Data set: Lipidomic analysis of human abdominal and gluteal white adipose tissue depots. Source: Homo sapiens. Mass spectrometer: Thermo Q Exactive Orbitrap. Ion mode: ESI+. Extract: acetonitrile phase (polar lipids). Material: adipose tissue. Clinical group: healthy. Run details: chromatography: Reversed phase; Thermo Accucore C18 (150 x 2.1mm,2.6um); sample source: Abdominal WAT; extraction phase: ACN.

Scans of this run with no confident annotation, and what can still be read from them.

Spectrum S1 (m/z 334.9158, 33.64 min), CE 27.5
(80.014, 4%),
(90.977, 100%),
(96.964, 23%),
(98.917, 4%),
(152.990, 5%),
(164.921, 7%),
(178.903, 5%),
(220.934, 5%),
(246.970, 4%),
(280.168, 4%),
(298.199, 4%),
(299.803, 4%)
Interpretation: Likely inorganic or metal-containing ion. The spectrum may be mixed.

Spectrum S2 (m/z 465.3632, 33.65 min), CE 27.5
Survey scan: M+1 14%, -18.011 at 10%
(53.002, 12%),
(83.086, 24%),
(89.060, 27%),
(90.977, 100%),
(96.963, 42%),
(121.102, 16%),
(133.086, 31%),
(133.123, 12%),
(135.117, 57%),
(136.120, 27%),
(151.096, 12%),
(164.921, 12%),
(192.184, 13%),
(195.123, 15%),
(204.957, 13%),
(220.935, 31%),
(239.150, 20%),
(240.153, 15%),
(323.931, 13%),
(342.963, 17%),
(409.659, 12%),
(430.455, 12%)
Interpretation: By mass alone: 135.117 C10H15+, 133.123 C7H17O2+, 133.086 C6H13O3+, 121.102 C9H13+, 89.060 C4H9O2+. Formula: undetermined. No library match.

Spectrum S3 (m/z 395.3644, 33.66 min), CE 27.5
(82.946, 7%),
(89.060, 14%),
(90.977, 6%),
(96.965, 9%),
(107.086, 4%) C8H11+,
(133.086, 14%),
(135.117, 15%) C10H15+,
(163.148, 4%) C12H19+,
(197.202, 42%) C12H25N2+,
(258.808, 5%),
(320.351, 4%),
(377.353, 48%) C24H45N2O+ (H2O lost),
(395.364, 100%) C24H47N2O2+ (precursor)
Interpretation: Tentative composition C24H47N2O2+. The spectrum may be mixed.

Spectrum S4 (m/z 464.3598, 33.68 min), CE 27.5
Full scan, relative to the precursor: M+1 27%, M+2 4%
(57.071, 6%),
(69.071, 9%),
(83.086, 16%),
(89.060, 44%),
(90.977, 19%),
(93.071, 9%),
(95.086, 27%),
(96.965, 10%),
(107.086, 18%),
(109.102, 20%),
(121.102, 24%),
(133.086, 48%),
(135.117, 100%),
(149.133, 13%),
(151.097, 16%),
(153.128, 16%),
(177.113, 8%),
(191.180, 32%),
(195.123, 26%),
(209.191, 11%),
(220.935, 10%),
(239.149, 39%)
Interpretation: Ranked ion formulas (unconfirmed): C24H50NO7+ (score 0.68, explains 86%). Top candidate: [M+NH4]+ of C24H46O7. Under C24H50NO7+: fragment formulas: 239.149 C10H23O6+, 209.191 C14H25O+, 195.123 C8H19O5+, 191.180 C14H23+, 153.128 C10H17O+, 151.097 C6H15O4+, 149.133 C11H17+, 135.117 C10H15+, 121.102 C9H13+, 109.102 C8H13+, 107.086 C8H11+, 95.086 C7H11+, 93.071 C7H9+, 83.086 C6H11+, 69.071 C5H9+, 57.071 C4H9+. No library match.

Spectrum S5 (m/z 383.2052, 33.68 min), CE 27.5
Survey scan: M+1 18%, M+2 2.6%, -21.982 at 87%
(65.994, 14%),
(78.046, 1%),
(81.071, 2%) C6H9+,
(95.086, 3%) C7H11+,
(96.962, 4%),
(96.966, 2%),
(105.034, 2%) C7H5O+,
(164.921, 13%),
(255.877, 1%),
(267.121, 7%) C12H20NaO5+,
(281.136, 4%) C13H22NaO5+,
(283.287, 2%),
(294.166, 2%),
(302.870, 2%),
(327.142, 22%) C14H24NaO7+ (C4H8 lost),
(333.106, 1%),
(383.205, 100%) C18H32NaO7+ (precursor)
Interpretation: [M+Na]+ of C18H32O7; best candidate, uncertain: Tributyl citrate, CCCCOC(=O)CC(O)(CC(=O)OCCCC)C(=O)OCCCC.
Ranked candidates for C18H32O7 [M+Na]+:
Tributyl citrate, CCCCOC(=O)CC(O)(CC(=O)OCCCC)C(=O)OCCCC, p=0.67
other, p=0.33

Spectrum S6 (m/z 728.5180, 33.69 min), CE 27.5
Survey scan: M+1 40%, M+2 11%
(69.071, 7%) C5H9+,
(83.086, 14%) C6H11+,
(89.060, 54%) C4H9O2+,
(93.070, 7%) C7H9+,
(95.086, 7%) C7H11+,
(96.962, 4%),
(96.965, 7%),
(107.071, 6%) C4H11O3+,
(107.086, 20%) C8H11+,
(109.102, 3%),
(121.102, 23%) C9H13+,
(123.117, 3%),
(133.086, 56%) C6H13O3+,
(135.117, 100%) C10H15+,
(149.118, 10%) C7H17O3+,
(149.133, 15%) C11H17+,
(177.113, 19%) C8H17O4+,
(191.180, 17%) C14H23+,
(195.123, 5%) C8H19O5+,
(239.150, 10%) C10H23O6+,
(283.176, 4%) C12H27O7+,
(543.153, 3%)
Interpretation: Tentative composition C36H74NO13+. The call may need more than this one scan.
Ranked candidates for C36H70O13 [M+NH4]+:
CCCCCCCCCC(=O)OCCOCCOCCOCCOCCOCCOCCOCCOCCOCCOC(=O)CCCCC, p=0.12
CCCCC(CC)C(=O)OCCOCCOCCOCCOCCOCCOCCOCCOCCOCCOC(=O)C(CC)CCCC, p=0.08
CCCCCCCC(=O)OCCOCCOCCOCCOCCOCCOCCOCCOCCOCCOC(=O)C(CC)CCCC, p=0.04
other, p=0.76

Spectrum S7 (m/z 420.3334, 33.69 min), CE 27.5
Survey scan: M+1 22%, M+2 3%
(83.086, 23%) C6H11+,
(89.060, 38%),
(90.977, 31%),
(95.086, 23%) C7H11+,
(96.962, 12%),
(96.965, 12%),
(107.071, 15%) C4H11O3+,
(109.102, 14%) C8H13+,
(121.102, 17%) C9H13+,
(133.086, 26%),
(135.117, 100%) C10H15+,
(151.097, 19%) C6H15O4+,
(153.128, 19%) C10H17O+,
(164.921, 11%),
(177.113, 8%),
(191.180, 22%) C14H23+,
(195.123, 81%) C8H19O5+,
(209.191, 10%) C14H25O+,
(300.836, 16%),
(318.845, 31%),
(352.846, 16%),
(360.893, 23%)
Interpretation: C22H46NO6+; most likely C22H42O6 as [M+NH4]+. No structure assigned. This scan alone may not settle the call.

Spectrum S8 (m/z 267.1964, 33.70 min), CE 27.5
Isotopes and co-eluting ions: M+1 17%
(69.071, 22%) C5H9+,
(81.071, 20%) C6H9+,
(95.086, 35%) C7H11+,
(96.964, 49%),
(98.985, 100%),
(107.086, 26%) C8H11+,
(109.065, 26%) C7H9O+,
(109.102, 26%) C8H13+,
(119.086, 28%) C9H11+,
(121.102, 23%) C9H13+,
(123.081, 22%) C8H11O+,
(123.117, 19%) C9H15+,
(133.102, 28%) C10H13+,
(147.117, 44%) C11H15+,
(159.042, 39%),
(189.164, 20%) C14H21+ (C2H6O3 lost),
(203.180, 25%) C15H23+ (CH2O2 + H2O lost),
(213.165, 21%) C16H21+ (3 H2O lost),
(221.190, 33%) C15H25O+ (CH2O2 lost),
(231.175, 38%) C16H23O+ (2 H2O lost),
(249.186, 87%) C16H25O2+ (H2O lost),
(267.195, 52%) C16H27O3+ (precursor)
Interpretation: Composition C16H27O3+; not identified further.
